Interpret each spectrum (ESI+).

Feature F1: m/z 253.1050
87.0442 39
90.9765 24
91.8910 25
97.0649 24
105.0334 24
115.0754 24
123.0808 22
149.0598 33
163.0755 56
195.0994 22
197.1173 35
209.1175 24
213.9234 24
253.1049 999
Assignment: Best ion formula, uncertain: C11H18NaO5+. Another ion of the same compound would help confirm this. RT = 2.4 min

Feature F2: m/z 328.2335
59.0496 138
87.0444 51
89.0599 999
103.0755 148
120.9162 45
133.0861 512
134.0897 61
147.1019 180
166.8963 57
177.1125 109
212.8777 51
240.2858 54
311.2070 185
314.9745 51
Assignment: Assigned ions: 311.2070 C14H31O7+, 133.0861 C6H13O3+, 89.0599 C4H9O2+. Tentatively COCCOCCOCCOCCOCCOCCOC (C14H30O7, [M+NH4]+). Likely class: Organooxygen compounds. RT = 2.4 min.
Structure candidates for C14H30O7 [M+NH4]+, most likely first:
- COCCOCCOCCOCCOCCOCCOC (59%)
- none of these (41%)

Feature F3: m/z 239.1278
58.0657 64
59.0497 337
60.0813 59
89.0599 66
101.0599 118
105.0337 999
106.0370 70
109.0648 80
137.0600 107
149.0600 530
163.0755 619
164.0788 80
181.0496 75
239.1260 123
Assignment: Fragment formulas: 163.0755 C10H11O2+, 149.0600 C9H9O2+, 105.0337 C7H5O+, 59.0497 C3H7O+. Best ion formula, uncertain: C13H19O4+. RT = 2.4 min

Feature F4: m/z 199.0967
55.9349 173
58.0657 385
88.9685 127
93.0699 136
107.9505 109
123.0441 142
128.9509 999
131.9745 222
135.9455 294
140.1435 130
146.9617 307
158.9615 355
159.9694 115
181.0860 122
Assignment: Composition C10H15O4+; not identified further. This scan alone may not settle the call. Some main peaks are unassigned, so the spectrum may be mixed. RT = 2.4 min

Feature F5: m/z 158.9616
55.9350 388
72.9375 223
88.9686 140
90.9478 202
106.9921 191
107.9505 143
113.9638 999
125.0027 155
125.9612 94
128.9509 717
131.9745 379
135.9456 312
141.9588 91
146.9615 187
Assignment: Reads as inorganic or metal-containing ion. RT = 2.4 min

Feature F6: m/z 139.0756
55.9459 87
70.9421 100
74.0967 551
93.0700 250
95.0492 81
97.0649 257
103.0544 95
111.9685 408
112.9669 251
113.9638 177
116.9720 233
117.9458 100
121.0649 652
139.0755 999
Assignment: Fragment formulas: 121.0649 C8H9O+, 103.0544 C8H7+, 97.0649 C6H9O+, 95.0492 C6H7O+, 93.0700 C7H9+. Ion C8H11O2+, likely [M+H]+ of C8H10O2; structure open. RT = 2.5 min

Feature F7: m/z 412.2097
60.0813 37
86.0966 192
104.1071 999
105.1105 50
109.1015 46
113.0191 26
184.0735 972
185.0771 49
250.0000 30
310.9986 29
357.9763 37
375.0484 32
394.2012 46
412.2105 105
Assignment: Main product ions: 184.0735 C5H15NO4P+, 104.1071 C5H14NO+, 86.0966 C5H12N+. A weak lead: LPC 9:1;O, C17H34NO8P, [M+H]+. RT = 2.5 min

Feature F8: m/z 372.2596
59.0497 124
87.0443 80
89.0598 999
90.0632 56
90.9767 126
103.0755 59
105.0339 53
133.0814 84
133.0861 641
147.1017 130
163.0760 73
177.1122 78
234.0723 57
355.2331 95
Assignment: Ion C16H38NO8+, likely [M+NH4]+ of C16H34O8; structure open. Likely class: Organooxygen compounds. This scan alone may not settle the call. RT = 2.5 min.
Structure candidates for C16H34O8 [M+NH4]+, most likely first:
- COCCOCCOCCOCCOCCOCCOCCOC (13%)
- none of these (87%)

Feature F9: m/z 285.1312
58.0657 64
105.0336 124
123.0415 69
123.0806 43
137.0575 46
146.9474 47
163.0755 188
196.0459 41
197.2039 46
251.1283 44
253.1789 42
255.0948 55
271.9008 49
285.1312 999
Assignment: Composition C12H22NaO6+; not identified further. Another ion of the same compound would help confirm this. RT = 2.5 min

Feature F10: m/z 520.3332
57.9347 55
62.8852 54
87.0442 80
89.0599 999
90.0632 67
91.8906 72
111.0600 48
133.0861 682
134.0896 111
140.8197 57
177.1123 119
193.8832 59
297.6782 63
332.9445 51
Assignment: Likely undecaethylene glycol, OCCOCCOCCOCCOCCOCCOCCOCCOCCOCCOCCO (C22H46O12, [M+NH4]+). This scan alone may not settle the call. RT = 2.5 min.
Structure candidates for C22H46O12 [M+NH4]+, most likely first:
- undecaethylene glycol, OCCOCCOCCOCCOCCOCCOCCOCCOCCOCCOCCO (74%)
- none of these (26%)

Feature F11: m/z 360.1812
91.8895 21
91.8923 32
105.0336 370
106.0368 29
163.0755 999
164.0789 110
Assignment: Fragment formulas: 163.0755 C10H11O2+, 105.0336 C7H5O+. Tentatively Di(propylene glycol) dibenzoate, CC(COCC(C)OC(=O)c1ccccc1)OC(=O)c1ccccc1 (C20H22O5, [M+NH4]+). Likely class: Benzene and substituted derivatives. RT = 2.5 min.
Structure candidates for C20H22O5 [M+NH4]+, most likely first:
- Di(propylene glycol) dibenzoate, CC(COCC(C)OC(=O)c1ccccc1)OC(=O)c1ccccc1 (63%)
- 2-(2-benzoyloxypropoxy)propyl benzoate, CC(COC(=O)c1ccccc1)OCC(C)OC(=O)c1ccccc1 (14%)
- 2-(1-benzoyloxypropan-2-yloxy)propyl benzoate, CC(COC(=O)c1ccccc1)OC(C)COC(=O)c1ccccc1 (6%)
- 3-(3-benzoyloxypropoxy)propyl benzoate, O=C(OCCCOCCCOC(=O)c1ccccc1)c1ccccc1 (4%)
- none of these (13%)

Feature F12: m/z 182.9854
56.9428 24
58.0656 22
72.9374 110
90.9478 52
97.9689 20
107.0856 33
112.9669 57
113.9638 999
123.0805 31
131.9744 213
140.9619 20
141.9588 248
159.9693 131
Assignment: Reads as inorganic or metal-containing ion. RT = 2.5 min

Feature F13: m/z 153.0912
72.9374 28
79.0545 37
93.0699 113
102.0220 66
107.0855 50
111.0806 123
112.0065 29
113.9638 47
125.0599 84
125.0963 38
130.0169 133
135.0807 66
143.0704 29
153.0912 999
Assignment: Composition C9H13O2+; not identified further. RT = 2.5 min

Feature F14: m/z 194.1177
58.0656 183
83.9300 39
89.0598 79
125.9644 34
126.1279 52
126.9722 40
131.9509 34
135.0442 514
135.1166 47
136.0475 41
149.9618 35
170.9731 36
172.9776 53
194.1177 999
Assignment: Peaks explained: 135.1166 C10H15+, 135.0442 C8H7O2+, 58.0656 C3H8N+. Best ion formula, uncertain: C11H16NO2+. RT = 2.6 min.
Structure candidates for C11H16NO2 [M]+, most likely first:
- (3-carboxyphenyl)methyl-trimethylazanium, C[N+](C)(C)Cc1cccc(C(=O)O)c1 (36%)
- (4-carboxyphenyl)methyl-trimethylazanium, C[N+](C)(C)Cc1ccc(C(=O)O)cc1 (5%)
- none of these (59%)

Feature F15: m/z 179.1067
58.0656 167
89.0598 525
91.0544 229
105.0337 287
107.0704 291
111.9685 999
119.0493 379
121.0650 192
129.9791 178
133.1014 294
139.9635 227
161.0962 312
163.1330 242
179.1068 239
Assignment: Assigned ions: 161.0962 C11H13O+, 119.0493 C8H7O+. Ion C11H15O2+, likely [M+H]+ of C11H14O2; structure open. RT = 2.6 min

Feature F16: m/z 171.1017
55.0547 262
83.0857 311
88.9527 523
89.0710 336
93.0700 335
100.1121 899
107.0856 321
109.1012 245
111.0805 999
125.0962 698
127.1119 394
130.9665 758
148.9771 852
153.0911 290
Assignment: Peaks explained: 127.1119 C8H15O+, 125.0962 C8H13O+, 111.0805 C7H11O+, 93.0700 C7H9+. Ion C9H15O3+, likely [M+H]+ of C9H14O3; structure open. RT = 2.7 min

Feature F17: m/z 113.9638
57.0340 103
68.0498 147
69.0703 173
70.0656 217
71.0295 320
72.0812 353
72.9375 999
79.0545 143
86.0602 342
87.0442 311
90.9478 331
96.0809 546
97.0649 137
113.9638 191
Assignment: Probably not a sample metabolite as such: iron adduct ion, FeC2H4NO+. This scan alone may not settle the call. RT = 2.7 min

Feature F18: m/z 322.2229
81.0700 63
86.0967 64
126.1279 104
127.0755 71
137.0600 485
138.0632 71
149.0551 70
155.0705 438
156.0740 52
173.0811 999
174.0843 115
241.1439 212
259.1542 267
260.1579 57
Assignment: Fragment formulas: 173.0811 C8H13O4+, 137.0600 C8H9O2+. Ion C15H32NO6+, likely [M+NH4]+ of C15H28O6; structure open. RT = 2.7 min

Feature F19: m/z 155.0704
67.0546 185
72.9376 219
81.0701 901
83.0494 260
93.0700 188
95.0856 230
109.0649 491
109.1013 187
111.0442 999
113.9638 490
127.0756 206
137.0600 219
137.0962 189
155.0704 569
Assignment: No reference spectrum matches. No formula scored well. Losses from the precursor: H2O to 137.0600, CO to 127.0756, CH2O2 to 109.0649, C2H2O3 to 81.0701. Fragments with one fitting formula: 137.0600 C8H9O2+, 127.0756 C7H11O2+, 111.0442 C6H7O2+, 109.0649 C7H9O+, 95.0856 C7H11+, 93.0700 C7H9+, 83.0494 C5H7O+, 81.0701 C6H9+. RT = 2.7 min

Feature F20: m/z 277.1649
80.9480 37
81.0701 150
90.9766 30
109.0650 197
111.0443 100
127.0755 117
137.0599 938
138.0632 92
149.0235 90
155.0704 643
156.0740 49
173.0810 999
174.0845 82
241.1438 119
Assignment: Best ion formula, uncertain: C13H25O6+. RT = 2.7 min

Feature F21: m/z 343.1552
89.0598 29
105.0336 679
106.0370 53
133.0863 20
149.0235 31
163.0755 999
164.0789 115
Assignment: Fragments: 163.0755 C10H11O2+, 105.0336 C7H5O+. Tentatively Di(propylene glycol) dibenzoate, CC(COCC(C)OC(=O)c1ccccc1)OC(=O)c1ccccc1 (C20H22O5, [M+H]+). Likely class: Benzene and substituted derivatives. RT = 2.8 min.
Structure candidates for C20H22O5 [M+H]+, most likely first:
- Di(propylene glycol) dibenzoate, CC(COCC(C)OC(=O)c1ccccc1)OC(=O)c1ccccc1 (61%)
- 2-(2-benzoyloxypropoxy)propyl benzoate, CC(COC(=O)c1ccccc1)OCC(C)OC(=O)c1ccccc1 (11%)
- 3-(3-benzoyloxypropoxy)propyl benzoate, O=C(OCCCOCCCOC(=O)c1ccccc1)c1ccccc1 (10%)
- 2-(1-benzoyloxypropan-2-yloxy)propyl benzoate, CC(COC(=O)c1ccccc1)OC(C)COC(=O)c1ccccc1 (9%)
- none of these (9%)

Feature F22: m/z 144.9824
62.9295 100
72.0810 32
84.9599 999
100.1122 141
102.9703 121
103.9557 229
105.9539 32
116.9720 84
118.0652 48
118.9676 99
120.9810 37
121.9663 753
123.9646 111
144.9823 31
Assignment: Reads as inorganic or metal-containing ion. RT = 2.8 min

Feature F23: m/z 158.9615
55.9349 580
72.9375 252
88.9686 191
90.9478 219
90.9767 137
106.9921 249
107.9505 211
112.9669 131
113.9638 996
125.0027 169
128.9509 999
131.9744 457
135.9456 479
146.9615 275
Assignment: Reads as inorganic or metal-containing ion. RT = 2.8 min

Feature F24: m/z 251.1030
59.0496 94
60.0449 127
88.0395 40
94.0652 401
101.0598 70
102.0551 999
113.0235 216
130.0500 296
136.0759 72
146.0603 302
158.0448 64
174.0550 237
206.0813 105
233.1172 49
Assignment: Assigned ions: 102.0551 C4H8NO2+, 94.0652 C6H8N+. Tentatively methyl 4-(2-aminophenyl)-2-formamido-4-oxobutanoate, COC(=O)C(CC(=O)c1ccccc1N)NC=O or a related isomer (C12H14N2O4, [M+H]+). RT = 2.8 min.
Structure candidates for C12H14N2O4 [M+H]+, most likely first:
- methyl 4-(2-aminophenyl)-2-formamido-4-oxobutanoate, COC(=O)C(CC(=O)c1ccccc1N)NC=O (34%)
- none of these (66%)

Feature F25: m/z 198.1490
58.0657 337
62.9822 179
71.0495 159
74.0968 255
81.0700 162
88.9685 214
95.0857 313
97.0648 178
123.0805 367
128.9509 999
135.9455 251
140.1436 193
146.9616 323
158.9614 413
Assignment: Assigned ions: 123.0805 C8H11O+, 95.0857 C7H11+. Best ion formula, uncertain: C11H20NO2+. RT = 2.8 min

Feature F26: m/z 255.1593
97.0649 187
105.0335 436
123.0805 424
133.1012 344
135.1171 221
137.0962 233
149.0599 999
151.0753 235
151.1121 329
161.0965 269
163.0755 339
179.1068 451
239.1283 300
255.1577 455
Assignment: Main product ions: 239.1283 C13H19O4+, 179.1068 C11H15O2+, 151.1121 C10H15O+, 133.1012 C10H13+, 123.0805 C8H11O+, 105.0335 C7H5O+. Best ion formula, uncertain: C14H23O4+. RT = 2.9 min.
Structure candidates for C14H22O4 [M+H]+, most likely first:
- Dihydroartemisinin impurity F, CC(=O)CCC1C(=O)C(C(C)C(=O)O)CCC1C (10%)
- CC1(C)OC(=O)C=C(CC(C)(O)C2CCCC2)O1 (4%)
- none of these (86%)

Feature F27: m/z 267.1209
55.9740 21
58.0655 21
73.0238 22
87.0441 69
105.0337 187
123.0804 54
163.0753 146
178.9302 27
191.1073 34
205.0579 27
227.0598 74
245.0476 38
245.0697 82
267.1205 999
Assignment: Best ion formula, uncertain: C12H20NaO5+. Another ion of the same compound would help confirm this. RT = 2.9 min

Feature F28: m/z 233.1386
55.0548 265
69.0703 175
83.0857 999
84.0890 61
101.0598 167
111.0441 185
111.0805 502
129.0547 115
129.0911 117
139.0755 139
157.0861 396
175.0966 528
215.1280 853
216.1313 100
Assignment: Main product ions: 215.1280 C11H19O4+, 175.0966 C8H15O4+, 83.0857 C6H11+. Tentatively 8-(3-hydroxypropoxy)-8-oxooctanoic acid, O=C(O)CCCCCCC(=O)OCCCO or a related isomer (C11H20O5, [M+H]+). RT = 2.9 min.
Structure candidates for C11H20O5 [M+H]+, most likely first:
- 8-(3-hydroxypropoxy)-8-oxooctanoic acid, O=C(O)CCCCCCC(=O)OCCCO (38%)
- CC(O)COC(=O)CCCCCCC(=O)O (in silico) (4%)
- none of these (58%)

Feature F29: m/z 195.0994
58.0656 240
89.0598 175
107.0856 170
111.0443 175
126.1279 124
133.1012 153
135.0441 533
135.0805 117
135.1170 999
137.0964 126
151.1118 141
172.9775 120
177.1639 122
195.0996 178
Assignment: Fragments: 111.0443 C6H7O2+, 107.0856 C8H11+, 89.0598 C4H9O2+. Best ion formula, uncertain: C9H16NaO3+. Some main peaks are unassigned, so the spectrum may be mixed. RT = 2.9 min

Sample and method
Organism or sample type: Mus musculus
Instrument: Q Exactive
Study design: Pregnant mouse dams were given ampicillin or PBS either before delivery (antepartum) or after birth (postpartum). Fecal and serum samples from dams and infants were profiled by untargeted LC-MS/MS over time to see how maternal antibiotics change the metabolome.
Method: C18 positive mode DDA Q Exactive
Material: serum
Title: Maternal Infant Mouse Antibiotics
MassIVE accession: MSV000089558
